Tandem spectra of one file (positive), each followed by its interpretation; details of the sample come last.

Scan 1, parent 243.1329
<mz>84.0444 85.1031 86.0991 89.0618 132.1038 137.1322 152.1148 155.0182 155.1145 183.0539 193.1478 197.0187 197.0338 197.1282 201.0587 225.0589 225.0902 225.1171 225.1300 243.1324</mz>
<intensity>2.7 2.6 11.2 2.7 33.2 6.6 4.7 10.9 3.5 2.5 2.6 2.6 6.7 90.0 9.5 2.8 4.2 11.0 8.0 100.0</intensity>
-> Mass differences fit CH2O2 to 197.1282. C11H19N2O4+; most likely C11H18N2O4 as [M+H]+. No structure assigned. This scan alone may not settle the call. Confidence 0.81. RT 11.7 min.
Candidates for C11H18N2O4 [M+H]+, with the chance of each: Pyroglutamylleucine, CC(C)CC(NC(=O)C1CCC(=O)N1)C(=O)O, p=28%; 2-[(5-oxopyrrolidine-2-carbonyl)amino]hexanoic acid, CCCCC(NC(=O)C1CCC(=O)N1)C(=O)O, p=5%; PyroglutamylIsoleucine, CCC(C)C(NC(=O)C1CCC(=O)N1)C(=O)O, p=4%; other, p=63%

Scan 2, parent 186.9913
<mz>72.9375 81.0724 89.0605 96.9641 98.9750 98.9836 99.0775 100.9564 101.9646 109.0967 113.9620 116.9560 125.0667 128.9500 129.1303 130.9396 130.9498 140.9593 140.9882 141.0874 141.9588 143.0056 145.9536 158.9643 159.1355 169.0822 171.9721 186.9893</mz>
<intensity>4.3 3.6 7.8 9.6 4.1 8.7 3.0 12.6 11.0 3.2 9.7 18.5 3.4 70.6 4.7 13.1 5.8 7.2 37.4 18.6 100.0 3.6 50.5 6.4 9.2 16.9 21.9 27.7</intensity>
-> Reads as inorganic or metal-containing ion. Confidence 0.80. RT 11.7 min.

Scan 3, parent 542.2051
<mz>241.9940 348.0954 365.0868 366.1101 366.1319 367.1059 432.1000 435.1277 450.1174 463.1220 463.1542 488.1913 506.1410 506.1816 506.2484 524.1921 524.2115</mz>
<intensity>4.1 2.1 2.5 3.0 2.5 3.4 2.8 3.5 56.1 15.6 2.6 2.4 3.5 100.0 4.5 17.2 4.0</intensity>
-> Mass differences fit H2O to 524.1921, 2 H2O to 506.1816. No formula scored well. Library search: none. RT 11.3 min.

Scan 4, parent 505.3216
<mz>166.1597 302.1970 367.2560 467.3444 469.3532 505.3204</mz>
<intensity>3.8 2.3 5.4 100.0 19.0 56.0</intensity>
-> Best ion formula, uncertain: C22H49O12+. Another ion of the same compound would help confirm this. Some main peaks are unassigned, so the spectrum may be mixed. RT 11.4 min.

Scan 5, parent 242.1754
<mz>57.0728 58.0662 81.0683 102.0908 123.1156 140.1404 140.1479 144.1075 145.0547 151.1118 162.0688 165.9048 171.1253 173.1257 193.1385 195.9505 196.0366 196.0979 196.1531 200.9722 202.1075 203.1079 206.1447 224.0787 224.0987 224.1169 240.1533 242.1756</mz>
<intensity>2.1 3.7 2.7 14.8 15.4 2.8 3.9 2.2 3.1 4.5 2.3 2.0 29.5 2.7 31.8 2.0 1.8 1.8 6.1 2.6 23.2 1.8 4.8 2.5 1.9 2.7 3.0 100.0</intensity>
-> Mass differences fit C3H9NO2 to 151.1118. By mass alone: 58.0662 C3H8N+. No formula scored well. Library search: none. RT 11.3 min.

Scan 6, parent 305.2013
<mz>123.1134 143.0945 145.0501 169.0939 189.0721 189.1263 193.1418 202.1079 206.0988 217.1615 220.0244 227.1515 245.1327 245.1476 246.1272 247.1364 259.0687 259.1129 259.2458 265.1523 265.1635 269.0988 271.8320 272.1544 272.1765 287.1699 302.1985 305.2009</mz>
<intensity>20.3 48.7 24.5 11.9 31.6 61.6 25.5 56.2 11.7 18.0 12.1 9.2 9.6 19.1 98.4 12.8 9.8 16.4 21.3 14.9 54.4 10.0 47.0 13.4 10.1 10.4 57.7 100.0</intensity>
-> Mass differences fit C3H9N to 246.1272. Fragments: 246.1272 C18H16N+, 245.1327 C19H17+. Best ion formula, uncertain: C21H25N2+. Some main peaks are unassigned, so the spectrum may be mixed. RT 11.7 min.

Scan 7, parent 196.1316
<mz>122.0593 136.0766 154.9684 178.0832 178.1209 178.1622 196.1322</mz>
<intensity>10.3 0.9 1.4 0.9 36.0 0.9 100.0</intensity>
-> Mass differences fit H2O to 178.1209. Best ion formula, uncertain: C9H19NNaO2+. Confidence 0.57. RT 11.7 min.

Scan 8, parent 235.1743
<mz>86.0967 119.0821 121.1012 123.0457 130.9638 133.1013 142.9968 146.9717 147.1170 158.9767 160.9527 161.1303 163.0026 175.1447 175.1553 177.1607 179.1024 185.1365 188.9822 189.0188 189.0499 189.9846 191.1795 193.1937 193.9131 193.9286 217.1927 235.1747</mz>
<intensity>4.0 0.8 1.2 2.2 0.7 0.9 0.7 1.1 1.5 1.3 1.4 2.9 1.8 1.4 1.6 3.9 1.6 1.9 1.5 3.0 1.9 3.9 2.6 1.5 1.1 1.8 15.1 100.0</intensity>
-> No formula scored well. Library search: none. RT 11.7 min.

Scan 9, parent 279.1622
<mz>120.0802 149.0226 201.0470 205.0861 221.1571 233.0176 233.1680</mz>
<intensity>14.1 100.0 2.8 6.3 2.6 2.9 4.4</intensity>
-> Candidate ion formulas, none certain: C13H27O4S+ 0.10. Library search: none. RT 11.6 min.

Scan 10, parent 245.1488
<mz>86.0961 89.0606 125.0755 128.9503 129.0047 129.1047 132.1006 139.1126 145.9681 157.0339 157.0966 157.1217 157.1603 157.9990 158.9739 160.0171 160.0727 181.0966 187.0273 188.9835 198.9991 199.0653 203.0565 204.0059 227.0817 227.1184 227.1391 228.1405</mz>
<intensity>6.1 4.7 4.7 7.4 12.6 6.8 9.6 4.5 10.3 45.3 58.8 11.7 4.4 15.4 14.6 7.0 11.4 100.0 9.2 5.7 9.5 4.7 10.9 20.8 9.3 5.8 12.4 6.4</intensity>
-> Mass differences fit H2O to 227.1391. Main product ions: 227.1391 C11H19N2O3+, 181.0966 C9H13N2O2+, 157.1217 C9H17O2+, 157.0966 C7H13N2O2+. Best ion formula, uncertain: C11H21N2O4+. Confidence 0.57. RT 11.6 min.

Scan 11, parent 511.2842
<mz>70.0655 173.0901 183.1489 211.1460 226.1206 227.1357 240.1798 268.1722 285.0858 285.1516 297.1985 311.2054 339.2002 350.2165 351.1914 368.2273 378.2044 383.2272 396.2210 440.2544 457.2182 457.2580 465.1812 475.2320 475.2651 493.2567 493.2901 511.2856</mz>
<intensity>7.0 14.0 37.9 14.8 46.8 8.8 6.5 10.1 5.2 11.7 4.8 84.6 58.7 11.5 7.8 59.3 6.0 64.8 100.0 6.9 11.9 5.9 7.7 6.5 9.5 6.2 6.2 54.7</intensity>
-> C23H39N6O7+; most likely C23H38N6O7 as [M+H]+. No structure assigned. Likely class: Polypeptides. This scan alone may not settle the call. Confidence 0.80. RT 11.4 min.

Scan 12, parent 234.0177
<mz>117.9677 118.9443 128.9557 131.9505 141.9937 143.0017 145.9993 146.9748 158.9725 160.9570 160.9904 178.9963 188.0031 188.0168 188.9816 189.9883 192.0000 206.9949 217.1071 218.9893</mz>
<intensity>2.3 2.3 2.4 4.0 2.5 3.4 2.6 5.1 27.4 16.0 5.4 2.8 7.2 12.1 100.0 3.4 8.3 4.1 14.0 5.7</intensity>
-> Reads as inorganic or metal-containing ion. This scan alone may not settle the call. Confidence 0.78. RT 11.6 min.

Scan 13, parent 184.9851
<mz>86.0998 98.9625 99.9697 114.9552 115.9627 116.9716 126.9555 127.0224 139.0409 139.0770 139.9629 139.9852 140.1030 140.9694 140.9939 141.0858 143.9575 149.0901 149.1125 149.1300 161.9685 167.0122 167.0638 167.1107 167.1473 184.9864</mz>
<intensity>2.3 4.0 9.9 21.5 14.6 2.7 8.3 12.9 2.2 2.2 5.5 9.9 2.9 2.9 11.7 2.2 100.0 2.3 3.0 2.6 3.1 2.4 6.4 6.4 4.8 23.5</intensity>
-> Reads as inorganic or metal-containing ion. Confidence 0.80. RT 11.7 min.

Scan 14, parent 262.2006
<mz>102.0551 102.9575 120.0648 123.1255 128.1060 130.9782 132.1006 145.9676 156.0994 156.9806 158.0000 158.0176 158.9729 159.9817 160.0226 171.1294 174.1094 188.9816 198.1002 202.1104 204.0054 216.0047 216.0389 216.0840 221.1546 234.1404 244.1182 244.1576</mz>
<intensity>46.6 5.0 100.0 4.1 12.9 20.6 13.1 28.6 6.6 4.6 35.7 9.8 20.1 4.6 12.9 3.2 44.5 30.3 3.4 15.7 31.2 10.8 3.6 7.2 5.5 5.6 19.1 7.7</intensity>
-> By mass alone: 120.0648 C4H10NO3+, 102.0551 C4H8NO2+. No formula scored well. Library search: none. RT 11.7 min.

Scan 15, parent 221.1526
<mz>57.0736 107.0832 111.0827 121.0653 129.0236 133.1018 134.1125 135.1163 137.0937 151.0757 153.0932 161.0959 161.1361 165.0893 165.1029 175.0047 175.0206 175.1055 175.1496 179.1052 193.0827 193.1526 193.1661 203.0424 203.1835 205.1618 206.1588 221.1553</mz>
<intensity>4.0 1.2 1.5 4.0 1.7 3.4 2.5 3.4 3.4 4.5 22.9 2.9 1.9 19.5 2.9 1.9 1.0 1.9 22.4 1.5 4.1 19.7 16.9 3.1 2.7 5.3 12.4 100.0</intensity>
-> Mass differences fit C4H8 to 165.0893. By mass alone: 133.1018 C10H13+. No formula scored well. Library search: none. RT 11.7 min.

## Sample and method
Instrument: TripleTOF 5600
Study design: Aspergillus sydowii was grown at optimal (1 M) and saturated (5.13 M) NaCl to study the metabolome under hypersaline stress. Culture supernatants were compared with their matching salt media controls without the fungus.
This injection: material: culture medium; run type: medium control; treatment: 5.13 M NaCl; method: TripleTOF 5600+ positive, Phenyl-Hexyl nanoLC
Dataset: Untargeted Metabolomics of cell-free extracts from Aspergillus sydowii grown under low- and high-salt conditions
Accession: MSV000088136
